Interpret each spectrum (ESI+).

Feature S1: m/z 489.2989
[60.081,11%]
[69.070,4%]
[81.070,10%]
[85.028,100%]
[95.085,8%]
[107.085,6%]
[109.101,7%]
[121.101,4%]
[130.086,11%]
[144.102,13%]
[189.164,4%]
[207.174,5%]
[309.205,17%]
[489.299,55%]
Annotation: By mass alone: 144.102 C7H14NO2+, 130.086 C6H12NO2+, 109.101 C8H13+, 107.085 C8H11+, 95.085 C7H11+, 85.028 C4H5O2+, 81.070 C6H9+, 60.081 C3H10N+. Often a marker: 85.028 (the acylcarnitine marker); isomers are possible. Ranked ion formulas (unconfirmed): C24H45N2O6S+, score 0.36. RT = 4.3 min

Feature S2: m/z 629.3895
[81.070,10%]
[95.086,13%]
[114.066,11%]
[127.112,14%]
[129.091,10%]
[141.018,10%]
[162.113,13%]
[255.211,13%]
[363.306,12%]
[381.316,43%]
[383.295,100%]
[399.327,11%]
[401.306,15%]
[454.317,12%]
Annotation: Best ion formula, uncertain: C33H57O11+. This scan alone may not settle the call. Some main peaks are unassigned, so the spectrum may be mixed. RT = 4.4 min

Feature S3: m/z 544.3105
[60.081,12%] C3H10N+
[61.040,3%]
[81.070,7%] C6H9+
[85.028,97%] C4H5O2+
[95.086,3%]
[109.101,3%]
[121.101,5%] C9H13+
[123.117,4%]
[133.101,6%] C10H13+
[162.113,9%] C7H16NO3+
[189.163,9%] C14H21+
[368.280,100%] C21H38NO4+
[369.282,9%]
[544.310,14%] C27H46NO10+ (precursor)
Annotation: Ion C27H46NO10+, likely [M+H]+ of C27H45NO10; structure open. RT = 4.8 min

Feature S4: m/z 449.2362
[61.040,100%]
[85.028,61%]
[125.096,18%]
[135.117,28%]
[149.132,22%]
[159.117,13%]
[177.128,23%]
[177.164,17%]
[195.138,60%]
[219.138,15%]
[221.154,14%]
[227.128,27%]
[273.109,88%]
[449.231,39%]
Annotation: By mass alone: 159.117 C12H15+, 149.132 C11H17+, 135.117 C10H15+, 125.096 C8H13O+, 85.028 C4H5O2+. RT = 3.3 min

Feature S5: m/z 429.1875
[72.081,21%] C4H10N+
[93.070,13%] C7H9+
[105.070,14%] C8H9+
[118.086,16%] C5H12NO2+
[119.085,13%] C9H11+
[133.101,35%] C10H13+
[147.117,18%] C11H15+
[152.107,36%] C9H14NO+
[175.112,35%] C12H15O+
[190.123,32%] C12H16NO+
[193.122,31%] C12H17O2+
[210.149,21%] C12H20NO2+
[218.118,27%] C13H16NO2+
[236.128,100%] C13H18NO3+
Annotation: Best ion formula, uncertain: C19H29N2O9+. This scan alone may not settle the call. RT = 3.2 min

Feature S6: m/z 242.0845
[114.066,12%]
[117.070,15%] C9H9+
[119.086,16%] C9H11+
[147.080,28%] C10H11O+ (CH5NO2S lost)
[159.081,21%] C11H11O+ (H5NO2S lost)
[161.096,40%] C11H13O+ (H3NO2S lost)
[165.091,9%] C10H13O2+ (CH3NOS lost)
[168.084,13%] C9H14NS+ (C2H2O3 lost)
[189.091,24%]
[196.079,26%] C10H14NOS+ (CH2O2 lost)
[196.132,12%]
[207.102,21%]
[224.104,11%]
[242.085,100%] C11H16NO3S+ (precursor)
Annotation: Best ion formula, uncertain: C11H16NO3S+. This scan alone may not settle the call. RT = 3.1 min

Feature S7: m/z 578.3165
[60.081,11%] C3H10N+
[62.060,11%] C2H8NO+
[85.029,47%] C4H5O2+
[95.086,7%] C7H11+
[121.101,5%] C9H13+
[177.164,8%] C13H21+
[181.086,12%] C10H13O3+
[195.174,7%] C13H23O+
[259.190,26%] C14H27O4+
[325.200,5%] C18H29O5+
[348.289,6%] C22H38NO2+
[366.301,24%] C22H40NO3+
[402.285,100%] C21H40NO6+
[403.287,9%]
Annotation: Ion C27H48NO12+, likely [M+H]+ of C27H47NO12; structure open. RT = 4.0 min

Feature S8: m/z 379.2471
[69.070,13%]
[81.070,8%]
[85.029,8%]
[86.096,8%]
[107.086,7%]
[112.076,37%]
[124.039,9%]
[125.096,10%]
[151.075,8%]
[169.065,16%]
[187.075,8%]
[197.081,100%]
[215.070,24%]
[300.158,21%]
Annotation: By mass alone: 125.096 C8H13O+, 124.039 C6H6NO2+, 112.076 C6H10NO+, 107.086 C8H11+, 86.096 C5H12N+, 85.029 C4H5O2+, 81.070 C6H9+, 69.070 C5H9+. RT = 4.4 min

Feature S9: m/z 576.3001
[60.081,15%] C3H10N+
[62.060,9%] C2H8NO+
[81.070,5%] C6H9+
[85.029,36%] C4H5O2+
[93.070,7%] C7H9+
[119.086,10%] C9H11+
[137.096,6%] C9H13O+
[175.148,12%] C13H19+
[185.133,11%] C14H17+
[203.143,14%] C14H19O+
[221.154,27%] C14H21O2+
[364.285,9%] C22H38NO3+
[400.269,100%] C21H38NO6+
[401.272,11%]
Annotation: Ion C27H46NO12+, likely [M+H]+ of C27H45NO12; structure open. RT = 3.8 min

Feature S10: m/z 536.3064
[60.081,15%] C3H10N+
[85.029,93%] C4H5O2+
[121.101,8%] C9H13+
[135.044,8%] C8H7O2+
[141.018,12%] C6H5O4+
[163.148,20%] C12H19+
[181.159,16%] C12H21O+
[199.169,7%] C12H23O2+
[225.112,7%] C12H17O4+
[267.123,29%] C14H19O5+
[283.190,14%] C16H27O4+
[360.275,100%] C19H38NO5+
[361.279,10%]
[536.307,32%] C25H46NO11+ (precursor)
Annotation: Ion C25H46NO11+, likely [M+H]+ of C25H45NO11; structure open. Likely class: Fatty Acyls. RT = 3.8 min

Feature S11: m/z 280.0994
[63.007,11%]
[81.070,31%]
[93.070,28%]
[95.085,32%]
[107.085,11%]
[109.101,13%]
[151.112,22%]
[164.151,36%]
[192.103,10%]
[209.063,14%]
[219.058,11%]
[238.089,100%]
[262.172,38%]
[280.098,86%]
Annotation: Losses from the precursor: C2H2O to 238.089. By mass alone: 151.112 C10H15O+, 109.101 C8H13+, 107.085 C8H11+, 95.085 C7H11+, 93.070 C7H9+, 81.070 C6H9+. RT = 4.8 min

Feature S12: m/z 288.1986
[67.055,6%] C5H7+
[81.070,22%] C6H9+
[85.028,6%] C4H5O2+
[95.085,28%] C7H11+
[109.101,16%] C8H13+
[134.045,12%]
[147.117,6%] C11H15+
[151.148,26%] C11H19+
[175.148,10%] C13H19+
[203.070,22%]
[226.217,100%] C14H28NO+ (CH2OS lost)
[227.220,21%]
[270.240,10%]
[271.171,22%]
Annotation: Best ion formula, uncertain: C15H30NO2S+. RT = 4.8 min

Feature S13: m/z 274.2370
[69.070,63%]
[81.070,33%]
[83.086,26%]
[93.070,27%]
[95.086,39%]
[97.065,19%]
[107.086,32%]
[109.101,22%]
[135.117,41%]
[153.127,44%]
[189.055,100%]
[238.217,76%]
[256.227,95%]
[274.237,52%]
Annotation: Losses from the precursor: H2O to 256.227, 2 H2O to 238.217. By mass alone: 83.086 C6H11+, 69.070 C5H9+. RT = 3.9 min

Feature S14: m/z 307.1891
[69.070,8%] C5H9+
[81.070,6%] C6H9+
[83.086,4%] C6H11+
[95.086,5%] C7H11+
[122.027,13%]
[130.050,5%]
[151.075,100%] C9H11O2+
[152.079,5%]
[163.075,5%] C10H11O2+
[164.037,4%]
[177.091,6%] C11H13O2+
[191.107,21%] C12H15O2+
[271.169,7%] C18H23O2+ (2 H2O lost)
[289.179,5%] C18H25O3+ (H2O lost)
Annotation: Tentatively 5'-Carboxy-gamma-chromanol, Cc1c(O)cc2c(c1C)OC(C)(CCCC(C)C(=O)O)CC2 (C18H26O4, [M+H]+). RT = 4.3 min.
Possible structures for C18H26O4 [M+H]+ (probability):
- 5'-Carboxy-gamma-chromanol, Cc1c(O)cc2c(c1C)OC(C)(CCCC(C)C(=O)O)CC2, p=0.60
- not listed, p=0.40

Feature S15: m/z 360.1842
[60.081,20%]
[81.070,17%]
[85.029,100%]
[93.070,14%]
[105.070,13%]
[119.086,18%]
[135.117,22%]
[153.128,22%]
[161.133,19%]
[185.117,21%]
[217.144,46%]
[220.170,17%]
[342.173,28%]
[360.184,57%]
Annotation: Losses from the precursor: H2O to 342.173. Ranked ion formulas (unconfirmed): C17H30NO5S+, score 0.80. Assuming C17H30NO5S+: fragment formulas: 342.173 C17H28NO4S+, 220.170 C14H22NO+, 217.144 C11H21O4+, 185.117 C10H17O3+, 161.133 C12H17+, 153.128 C10H17O+, 135.117 C10H15+, 119.086 C9H11+, 105.070 C8H9+, 93.070 C7H9+, 85.029 C4H5O2+, 81.070 C6H9+, 60.081 C3H10N+. RT = 3.5 min

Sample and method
Species: Homo sapiens
Acquired on: Q Exactive
Sample metadata: method: C18 RP-UHPLC, positive mode, Q Exactive; clinical group: no diabetes, overweight; material: urine
Title: IIN - Seed Urine Data
Tags: Urine, Diabetes, Human
